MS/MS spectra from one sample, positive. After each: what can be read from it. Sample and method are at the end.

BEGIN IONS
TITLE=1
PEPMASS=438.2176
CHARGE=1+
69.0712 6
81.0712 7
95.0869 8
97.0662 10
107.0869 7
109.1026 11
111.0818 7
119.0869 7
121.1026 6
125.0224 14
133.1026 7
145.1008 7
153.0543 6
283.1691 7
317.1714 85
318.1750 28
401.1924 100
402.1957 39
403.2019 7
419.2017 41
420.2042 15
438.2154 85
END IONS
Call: Best ion formula, uncertain: C22H30N4NaO4+. What was isolated is the M+1 isotope of that ion. Eluted at 4.5 min.

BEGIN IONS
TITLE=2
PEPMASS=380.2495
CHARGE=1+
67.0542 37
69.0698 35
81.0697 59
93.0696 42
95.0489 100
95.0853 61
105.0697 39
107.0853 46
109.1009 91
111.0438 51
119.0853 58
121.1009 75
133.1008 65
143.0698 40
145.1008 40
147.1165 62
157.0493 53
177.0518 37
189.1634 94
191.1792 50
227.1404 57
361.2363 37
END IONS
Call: By mass alone: 157.0493 C7H9O4+, 145.1008 C11H13+, 143.0698 C7H11O3+, 119.0853 C9H11+, 111.0438 C6H7O2+, 109.1009 C8H13+, 107.0853 C8H11+, 105.0697 C8H9+, 95.0853 C7H11+, 95.0489 C6H7O+, 93.0696 C7H9+, 81.0697 C6H9+, 69.0698 C5H9+, 67.0542 C5H7+. Formula: undetermined. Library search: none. Eluted at 5.9 min.

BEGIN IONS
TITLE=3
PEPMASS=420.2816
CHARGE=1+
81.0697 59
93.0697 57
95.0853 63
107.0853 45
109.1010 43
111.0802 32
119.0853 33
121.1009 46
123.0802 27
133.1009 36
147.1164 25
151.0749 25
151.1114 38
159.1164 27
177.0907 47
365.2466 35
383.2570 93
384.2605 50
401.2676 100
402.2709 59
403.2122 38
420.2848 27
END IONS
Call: Best ion formula, uncertain: C25H39O5+. What was isolated is the M+1 isotope of that ion. Eluted at 3.6 min.

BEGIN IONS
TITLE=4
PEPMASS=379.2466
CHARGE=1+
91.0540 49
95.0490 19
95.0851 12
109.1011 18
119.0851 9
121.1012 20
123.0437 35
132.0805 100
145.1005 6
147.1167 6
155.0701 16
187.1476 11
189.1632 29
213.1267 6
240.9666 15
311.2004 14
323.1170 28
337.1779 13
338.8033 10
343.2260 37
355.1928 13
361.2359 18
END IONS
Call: C22H35O5+; most likely C22H34O5 as [M+H]+. No structure assigned. Likely class: Prenol lipids. Eluted at 12.5 min.
Fragment ions: m/z 91.0540 C7H7+ | m/z 95.0490 C6H7O+ | m/z 95.0851 C7H11+ | m/z 109.1011 C8H13+ | m/z 119.0851 C9H11+ | m/z 123.0437 C7H7O2+ | m/z 145.1005 C11H13+ | m/z 155.0701 C8H11O3+ | m/z 187.1476 C14H19+ | m/z 189.1632 C14H21+ | m/z 311.2004 C21H27O2+ (loss of CH8O3) | m/z 343.2260 C22H31O3+ (loss of 2 H2O) | m/z 361.2359 C22H33O4+ (loss of H2O)

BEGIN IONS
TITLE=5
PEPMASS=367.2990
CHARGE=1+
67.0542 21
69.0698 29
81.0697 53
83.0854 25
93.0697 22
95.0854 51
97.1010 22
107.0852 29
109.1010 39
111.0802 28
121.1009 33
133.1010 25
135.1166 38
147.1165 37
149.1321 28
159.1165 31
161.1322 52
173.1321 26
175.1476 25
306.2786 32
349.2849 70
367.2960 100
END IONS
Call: By mass alone: 173.1321 C13H17+, 161.1322 C12H17+, 159.1165 C12H15+, 149.1321 C11H17+, 135.1166 C10H15+, 111.0802 C7H11O+, 109.1010 C8H13+, 107.0852 C8H11+, 97.1010 C7H13+, 95.0854 C7H11+, 93.0697 C7H9+, 83.0854 C6H11+, 81.0697 C6H9+, 69.0698 C5H9+, 67.0542 C5H7+. Formula: undetermined. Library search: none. Eluted at 8.6 min.

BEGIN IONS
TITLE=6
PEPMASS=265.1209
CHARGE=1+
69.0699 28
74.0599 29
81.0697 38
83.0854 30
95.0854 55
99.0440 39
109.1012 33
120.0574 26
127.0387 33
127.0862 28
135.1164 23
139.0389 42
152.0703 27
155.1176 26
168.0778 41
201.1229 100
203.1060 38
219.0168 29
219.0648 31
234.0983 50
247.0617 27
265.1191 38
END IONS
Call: By mass alone: 155.1176 C8H15N2O+, 135.1164 C10H15+, 127.0862 C6H11N2O+, 109.1012 C8H13+, 99.0440 C5H7O2+, 95.0854 C7H11+, 83.0854 C6H11+, 81.0697 C6H9+, 74.0599 C3H8NO+, 69.0699 C5H9+. Formula: undetermined. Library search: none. Eluted at 0.4 min.

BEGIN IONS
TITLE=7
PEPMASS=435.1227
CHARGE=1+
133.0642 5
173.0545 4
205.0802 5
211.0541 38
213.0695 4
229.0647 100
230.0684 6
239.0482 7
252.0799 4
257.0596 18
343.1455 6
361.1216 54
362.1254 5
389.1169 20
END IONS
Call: Precursor loses CH2O2 to 389.1169, C2H2O3 to 361.1216. By mass alone: 133.0642 C9H9O+. Formula: undetermined. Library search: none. Eluted at 2.2 min.

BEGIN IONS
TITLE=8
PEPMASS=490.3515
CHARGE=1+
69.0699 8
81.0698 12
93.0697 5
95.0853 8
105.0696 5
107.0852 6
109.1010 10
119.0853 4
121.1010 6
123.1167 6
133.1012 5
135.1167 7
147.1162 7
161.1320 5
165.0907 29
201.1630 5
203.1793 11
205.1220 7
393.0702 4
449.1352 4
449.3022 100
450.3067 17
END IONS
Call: Best ion formula, uncertain: C29H48NO5+. Some main peaks are unassigned, so the spectrum may be mixed. Eluted at 7.7 min.

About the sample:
Species: Alternaria
Mass spectrometer: Q Exactive
Run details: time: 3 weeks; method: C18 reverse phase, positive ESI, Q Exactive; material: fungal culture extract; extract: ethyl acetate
Data set: Chemical and Genetic Fungal Diversity
MassIVE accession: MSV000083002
